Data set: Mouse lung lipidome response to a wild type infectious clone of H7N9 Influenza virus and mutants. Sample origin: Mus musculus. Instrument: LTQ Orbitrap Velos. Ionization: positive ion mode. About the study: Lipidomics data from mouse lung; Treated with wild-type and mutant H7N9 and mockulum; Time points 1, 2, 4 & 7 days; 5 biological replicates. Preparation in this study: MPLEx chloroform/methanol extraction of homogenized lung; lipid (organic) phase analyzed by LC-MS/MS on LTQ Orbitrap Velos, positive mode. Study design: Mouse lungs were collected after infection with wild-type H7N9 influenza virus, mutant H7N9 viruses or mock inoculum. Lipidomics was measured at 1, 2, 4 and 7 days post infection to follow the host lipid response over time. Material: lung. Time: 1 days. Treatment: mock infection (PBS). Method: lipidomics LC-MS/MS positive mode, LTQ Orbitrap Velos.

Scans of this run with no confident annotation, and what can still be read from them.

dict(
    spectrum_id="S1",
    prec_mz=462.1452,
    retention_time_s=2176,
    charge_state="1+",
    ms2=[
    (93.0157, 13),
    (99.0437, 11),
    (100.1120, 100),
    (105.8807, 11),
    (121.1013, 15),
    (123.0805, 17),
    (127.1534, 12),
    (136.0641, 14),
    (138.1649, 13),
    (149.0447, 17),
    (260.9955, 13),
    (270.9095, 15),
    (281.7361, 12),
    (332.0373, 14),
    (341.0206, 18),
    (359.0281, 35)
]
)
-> By mass alone: 123.0805 C8H11O+, 121.1013 C9H13+, 100.1120 C6H14N+.

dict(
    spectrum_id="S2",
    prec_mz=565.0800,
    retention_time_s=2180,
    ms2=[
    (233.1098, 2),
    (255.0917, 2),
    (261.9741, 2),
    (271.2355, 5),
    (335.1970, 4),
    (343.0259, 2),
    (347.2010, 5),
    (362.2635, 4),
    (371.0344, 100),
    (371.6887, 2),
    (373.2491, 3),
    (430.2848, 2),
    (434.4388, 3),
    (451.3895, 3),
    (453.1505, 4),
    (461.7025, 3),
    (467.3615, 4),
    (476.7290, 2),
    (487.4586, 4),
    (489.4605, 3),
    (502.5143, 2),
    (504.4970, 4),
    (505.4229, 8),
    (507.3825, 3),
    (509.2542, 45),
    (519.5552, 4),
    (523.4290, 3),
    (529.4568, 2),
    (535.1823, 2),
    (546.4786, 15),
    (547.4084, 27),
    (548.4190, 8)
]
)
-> Ion formula probably C16H27N2O16P2+. A better scan would help confirm this.

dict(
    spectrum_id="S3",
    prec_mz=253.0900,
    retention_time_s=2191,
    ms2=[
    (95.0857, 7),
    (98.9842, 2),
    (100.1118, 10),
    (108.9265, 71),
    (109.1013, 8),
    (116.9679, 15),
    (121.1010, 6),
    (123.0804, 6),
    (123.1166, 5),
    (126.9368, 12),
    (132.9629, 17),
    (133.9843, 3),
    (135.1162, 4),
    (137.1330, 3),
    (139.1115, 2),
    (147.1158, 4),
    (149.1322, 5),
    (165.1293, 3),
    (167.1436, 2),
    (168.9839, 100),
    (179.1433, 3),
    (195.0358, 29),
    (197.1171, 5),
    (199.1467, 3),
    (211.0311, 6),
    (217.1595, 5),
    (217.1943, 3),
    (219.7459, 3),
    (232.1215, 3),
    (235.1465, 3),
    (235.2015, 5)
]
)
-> By mass alone: 123.1166 C9H15+, 123.0804 C8H11O+, 121.1010 C9H13+, 109.1013 C8H13+, 95.0857 C7H11+.

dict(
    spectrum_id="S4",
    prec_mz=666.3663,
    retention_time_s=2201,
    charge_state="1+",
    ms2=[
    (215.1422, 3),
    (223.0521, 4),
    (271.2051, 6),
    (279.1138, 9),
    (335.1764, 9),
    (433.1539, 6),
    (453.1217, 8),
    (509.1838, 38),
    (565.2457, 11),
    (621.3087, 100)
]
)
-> Ranked ion formulas (unconfirmed): C29H57NNaO14+ (97% of fragment height). Neutral losses: C2H7N to 621.3087.

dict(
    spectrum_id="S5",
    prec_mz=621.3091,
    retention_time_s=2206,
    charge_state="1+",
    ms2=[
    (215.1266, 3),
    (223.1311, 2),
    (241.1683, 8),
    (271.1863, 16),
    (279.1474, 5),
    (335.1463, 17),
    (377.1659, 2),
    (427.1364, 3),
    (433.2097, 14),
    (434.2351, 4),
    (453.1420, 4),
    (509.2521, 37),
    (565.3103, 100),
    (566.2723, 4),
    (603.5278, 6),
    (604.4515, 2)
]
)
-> The ion is C33H51O7P2+. A better scan would help confirm this.

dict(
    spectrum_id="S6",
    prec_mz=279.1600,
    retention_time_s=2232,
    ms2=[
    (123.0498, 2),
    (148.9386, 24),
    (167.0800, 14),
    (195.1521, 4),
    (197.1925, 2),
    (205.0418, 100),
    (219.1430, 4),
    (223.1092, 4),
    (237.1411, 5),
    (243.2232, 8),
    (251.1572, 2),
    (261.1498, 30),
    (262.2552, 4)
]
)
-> Ion formula probably C16H23O4+. A better scan would help confirm this. Much of the strong signal is not assigned to this ion.

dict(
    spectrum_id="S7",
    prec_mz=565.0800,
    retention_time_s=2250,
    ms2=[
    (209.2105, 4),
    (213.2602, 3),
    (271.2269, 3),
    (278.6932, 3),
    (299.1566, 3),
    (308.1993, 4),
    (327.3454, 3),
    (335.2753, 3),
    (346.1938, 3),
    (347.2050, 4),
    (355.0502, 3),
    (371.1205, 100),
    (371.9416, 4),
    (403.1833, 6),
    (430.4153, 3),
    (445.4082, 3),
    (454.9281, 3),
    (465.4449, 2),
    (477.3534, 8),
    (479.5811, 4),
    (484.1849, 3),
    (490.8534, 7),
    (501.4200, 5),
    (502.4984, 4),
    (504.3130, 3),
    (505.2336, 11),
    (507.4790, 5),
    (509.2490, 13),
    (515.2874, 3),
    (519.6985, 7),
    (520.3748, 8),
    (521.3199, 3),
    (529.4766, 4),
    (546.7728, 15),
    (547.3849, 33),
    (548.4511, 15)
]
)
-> Tentatively dTDP-D-glucose, Cc1cn(C2CC(O)C(COP(=O)(O)OP(=O)(O)OC3OC(CO)C(O)C(O)C3O)O2)c(=O)[nH]c1=O or a related isomer (C16H26N2O16P2, [M+H]+). A better scan would help confirm this. (p = 0.51).
Assigned peaks: 371.1205 C12H24N2O9P+
Chance of each structure for C16H26N2O16P2 [M+H]+: dTDP-D-glucose, Cc1cn(C2CC(O)C(COP(=O)(O)OP(=O)(O)OC3OC(CO)C(O)C(O)C3O)O2)c(=O)[nH]c1=O 0.51 | something else 0.49

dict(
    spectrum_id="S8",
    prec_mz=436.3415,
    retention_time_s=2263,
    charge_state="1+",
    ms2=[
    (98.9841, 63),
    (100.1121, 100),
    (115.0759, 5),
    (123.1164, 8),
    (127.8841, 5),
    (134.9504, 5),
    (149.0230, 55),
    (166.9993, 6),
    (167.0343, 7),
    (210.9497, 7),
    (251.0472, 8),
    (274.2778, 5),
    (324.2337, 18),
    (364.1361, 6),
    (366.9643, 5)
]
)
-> By mass alone: 123.1164 C9H15+, 115.0759 C6H11O2+, 100.1121 C6H14N+.

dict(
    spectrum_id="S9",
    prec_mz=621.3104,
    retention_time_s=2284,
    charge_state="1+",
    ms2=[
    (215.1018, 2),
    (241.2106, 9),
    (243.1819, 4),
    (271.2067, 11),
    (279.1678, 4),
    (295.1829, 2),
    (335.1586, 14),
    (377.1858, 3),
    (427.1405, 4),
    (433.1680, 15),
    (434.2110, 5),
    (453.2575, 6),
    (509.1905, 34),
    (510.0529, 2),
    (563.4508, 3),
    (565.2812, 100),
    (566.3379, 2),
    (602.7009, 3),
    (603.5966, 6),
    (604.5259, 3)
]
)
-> Ion C33H51O7P2+, likely [M+H]+ of C33H50O7P2; structure open. Class: Benzene and substituted derivatives. A better scan would help confirm this. (p = 0.89).
Assigned peaks: 271.2067 C19H27O+ | 433.1680 C23H31O4P2+ | 453.2575 C28H38O3P+ | 565.2812 C30H47O6P2+ loss of C3H4O
Chance of each structure for C33H50O7P2 [M+H]+: CC(C)(C)c1ccc(OP2OCC3(CO2)COP(=O)(Oc2ccc(C(C)(C)C)cc2C(C)(C)C)OC3)c(C(C)(C)C)c1 0.29 | CC(C)(C)c1ccc(OP2(=O)OCC3(CO2)COP(=O)(c2ccc(C(C)(C)C)cc2C(C)(C)C)OC3)c(C(C)(C)C)c1 (in silico) 0.03 | something else 0.68

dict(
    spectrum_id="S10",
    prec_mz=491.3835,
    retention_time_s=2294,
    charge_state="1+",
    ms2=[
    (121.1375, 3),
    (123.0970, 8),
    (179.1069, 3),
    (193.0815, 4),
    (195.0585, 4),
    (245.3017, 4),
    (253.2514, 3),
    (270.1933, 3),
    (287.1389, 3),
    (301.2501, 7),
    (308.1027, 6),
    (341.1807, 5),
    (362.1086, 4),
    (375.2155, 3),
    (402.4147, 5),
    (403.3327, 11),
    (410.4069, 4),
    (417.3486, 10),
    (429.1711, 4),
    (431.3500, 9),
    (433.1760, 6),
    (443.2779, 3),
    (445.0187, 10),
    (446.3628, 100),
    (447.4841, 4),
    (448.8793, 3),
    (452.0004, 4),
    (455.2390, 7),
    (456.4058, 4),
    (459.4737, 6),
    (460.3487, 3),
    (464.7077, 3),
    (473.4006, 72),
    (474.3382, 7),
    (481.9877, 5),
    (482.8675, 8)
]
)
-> Ion formula probably C29H51N2O4+. (p = 0.53).
Assigned peaks: 403.3327 C25H43N2O2+ loss of C4H8O2 | 417.3486 C26H45N2O2+ loss of C3H6O2 | 431.3500 C28H47O3+ loss of CH4N2O | 446.3628 C28H48NO3+ loss of CH3NO

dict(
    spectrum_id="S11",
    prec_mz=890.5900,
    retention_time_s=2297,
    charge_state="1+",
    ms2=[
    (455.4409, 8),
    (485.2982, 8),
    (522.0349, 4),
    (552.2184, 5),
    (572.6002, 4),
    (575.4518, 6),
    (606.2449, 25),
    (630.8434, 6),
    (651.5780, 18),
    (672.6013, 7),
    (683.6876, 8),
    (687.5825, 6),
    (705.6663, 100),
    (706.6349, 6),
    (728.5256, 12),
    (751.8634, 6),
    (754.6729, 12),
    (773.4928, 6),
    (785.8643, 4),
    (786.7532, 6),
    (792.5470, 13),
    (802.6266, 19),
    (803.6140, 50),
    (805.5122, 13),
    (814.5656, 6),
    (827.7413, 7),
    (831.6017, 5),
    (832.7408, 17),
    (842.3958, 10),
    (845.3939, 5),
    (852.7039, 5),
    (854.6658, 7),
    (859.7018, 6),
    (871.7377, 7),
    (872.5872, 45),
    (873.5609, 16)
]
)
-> Ion formula probably C50H85NO10P+. A better scan would help confirm this. Much of the strong signal is not assigned to this ion.

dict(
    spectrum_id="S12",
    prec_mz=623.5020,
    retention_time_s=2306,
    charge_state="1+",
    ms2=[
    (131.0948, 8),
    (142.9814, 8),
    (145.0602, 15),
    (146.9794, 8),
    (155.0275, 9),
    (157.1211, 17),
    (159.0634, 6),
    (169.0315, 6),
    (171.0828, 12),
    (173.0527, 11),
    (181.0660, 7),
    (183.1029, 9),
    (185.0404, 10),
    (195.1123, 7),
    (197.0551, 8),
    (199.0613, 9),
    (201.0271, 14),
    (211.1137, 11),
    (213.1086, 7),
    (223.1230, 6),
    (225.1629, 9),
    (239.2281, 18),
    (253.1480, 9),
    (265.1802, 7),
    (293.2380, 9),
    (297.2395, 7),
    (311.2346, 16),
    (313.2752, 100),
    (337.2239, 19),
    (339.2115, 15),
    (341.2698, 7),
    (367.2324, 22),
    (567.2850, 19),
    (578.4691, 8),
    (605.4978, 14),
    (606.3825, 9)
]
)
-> The ion is C41H67O4+. A better scan would help confirm this.

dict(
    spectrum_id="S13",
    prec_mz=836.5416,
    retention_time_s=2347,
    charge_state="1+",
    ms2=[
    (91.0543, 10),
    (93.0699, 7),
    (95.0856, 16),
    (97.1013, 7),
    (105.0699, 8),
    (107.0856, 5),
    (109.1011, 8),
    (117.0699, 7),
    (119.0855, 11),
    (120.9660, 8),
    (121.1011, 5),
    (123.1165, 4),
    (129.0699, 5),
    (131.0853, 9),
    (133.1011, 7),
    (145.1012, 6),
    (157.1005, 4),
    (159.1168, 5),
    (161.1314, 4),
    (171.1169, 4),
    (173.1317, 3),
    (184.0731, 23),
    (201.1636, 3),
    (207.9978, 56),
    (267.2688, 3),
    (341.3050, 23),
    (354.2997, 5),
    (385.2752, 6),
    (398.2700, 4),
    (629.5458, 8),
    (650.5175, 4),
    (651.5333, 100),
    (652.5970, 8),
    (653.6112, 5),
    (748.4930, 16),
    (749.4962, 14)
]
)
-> Tentatively the lipid PS 40:6 (C46H78NO10P, [M+H]+). (p = 0.69).
Assigned peaks: 91.0543 C7H7+ | 93.0699 C7H9+ | 95.0856 C7H11+ | 97.1013 C7H13+ | 105.0699 C8H9+ | 107.0856 C8H11+ | 109.1011 C8H13+ | 117.0699 C9H9+ | 119.0855 C9H11+ | 121.1011 C9H13+ | 123.1165 C9H15+ | 129.0699 C10H9+ | 131.0853 C10H11+ | 133.1011 C10H13+ | 145.1012 C11H13+ | 157.1005 C12H13+ | 159.1168 C12H15+ | 171.1169 C13H15+ | 184.0731 C5H15NO4P+ | 341.3050 C21H41O3+ | 354.2997 C21H40NO3+ | 385.2752 C25H37O3+ | 748.4930 C42H71NO8P+ loss of C4H8O2

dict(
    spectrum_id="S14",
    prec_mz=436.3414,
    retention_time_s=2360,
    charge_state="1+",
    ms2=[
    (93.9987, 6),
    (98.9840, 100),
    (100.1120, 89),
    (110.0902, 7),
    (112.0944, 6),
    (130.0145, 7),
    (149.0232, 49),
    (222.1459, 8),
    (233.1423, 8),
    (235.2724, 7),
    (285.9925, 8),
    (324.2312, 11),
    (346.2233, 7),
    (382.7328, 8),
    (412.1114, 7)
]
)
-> Ion formula probably C26H46NO4+. This ion alone may not settle the call. (p = 0.67).
Assigned peaks: 149.0232 C8H5O3+

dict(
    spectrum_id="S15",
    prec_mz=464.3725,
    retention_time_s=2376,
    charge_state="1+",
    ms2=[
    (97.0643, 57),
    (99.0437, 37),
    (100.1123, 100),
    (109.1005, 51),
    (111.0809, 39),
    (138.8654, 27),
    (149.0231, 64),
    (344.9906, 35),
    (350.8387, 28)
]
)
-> Ion formula probably C28H50NO4+. (p = 0.87).
Assigned peaks: 97.0643 C6H9O+ | 99.0437 C5H7O2+ | 100.1123 C6H14N+ | 109.1005 C8H13+ | 111.0809 C7H11O+ | 149.0231 C8H5O3+

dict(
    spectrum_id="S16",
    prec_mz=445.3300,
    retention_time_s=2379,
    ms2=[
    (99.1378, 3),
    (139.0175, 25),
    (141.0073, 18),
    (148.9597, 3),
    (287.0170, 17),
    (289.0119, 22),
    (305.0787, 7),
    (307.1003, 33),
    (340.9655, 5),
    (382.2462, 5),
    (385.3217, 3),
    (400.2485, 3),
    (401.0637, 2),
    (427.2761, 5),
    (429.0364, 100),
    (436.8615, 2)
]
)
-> Reads as siloxane background ion. A better scan would help confirm this. (p = 0.93)
